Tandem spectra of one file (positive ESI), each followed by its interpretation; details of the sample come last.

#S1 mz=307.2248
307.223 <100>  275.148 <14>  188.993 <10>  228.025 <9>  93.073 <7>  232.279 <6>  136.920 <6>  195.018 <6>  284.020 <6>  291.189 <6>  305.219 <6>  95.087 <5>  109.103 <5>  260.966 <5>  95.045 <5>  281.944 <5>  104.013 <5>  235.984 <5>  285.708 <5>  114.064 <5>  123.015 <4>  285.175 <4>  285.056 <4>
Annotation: Ion formula probably C17H32NaO3+. This ion alone may not settle the call. Eluted at 5.1 min.

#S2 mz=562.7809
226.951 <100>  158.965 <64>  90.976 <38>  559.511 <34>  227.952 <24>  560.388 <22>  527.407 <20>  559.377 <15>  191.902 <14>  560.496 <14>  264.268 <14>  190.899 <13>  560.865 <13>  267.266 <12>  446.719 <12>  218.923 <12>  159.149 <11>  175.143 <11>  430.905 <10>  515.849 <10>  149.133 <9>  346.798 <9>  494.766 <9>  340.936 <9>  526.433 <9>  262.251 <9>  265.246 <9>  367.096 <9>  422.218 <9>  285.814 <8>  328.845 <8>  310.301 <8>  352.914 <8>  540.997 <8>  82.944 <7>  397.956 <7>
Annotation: Reads as inorganic or metal-containing ion. (p = 0.65). Eluted at 9.4 min.

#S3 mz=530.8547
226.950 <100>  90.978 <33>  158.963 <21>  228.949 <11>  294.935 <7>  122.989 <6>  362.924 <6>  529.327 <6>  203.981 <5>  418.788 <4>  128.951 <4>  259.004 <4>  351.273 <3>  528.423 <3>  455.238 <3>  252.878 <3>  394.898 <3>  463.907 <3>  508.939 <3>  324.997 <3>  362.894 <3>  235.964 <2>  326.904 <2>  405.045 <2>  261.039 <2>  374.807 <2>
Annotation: Reads as inorganic or metal-containing ion. (p = 0.65). Eluted at 9.7 min.

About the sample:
Organism: Homo sapiens
Instrument: impact
Study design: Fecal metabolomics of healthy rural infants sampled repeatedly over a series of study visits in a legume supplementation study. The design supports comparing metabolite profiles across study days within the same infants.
Material: feces
Time: day 6
Extract: ethanol-water (9:1)
Clinical group: healthy
Method: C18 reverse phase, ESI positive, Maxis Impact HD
Data set: Malawi Legume Study
Accession: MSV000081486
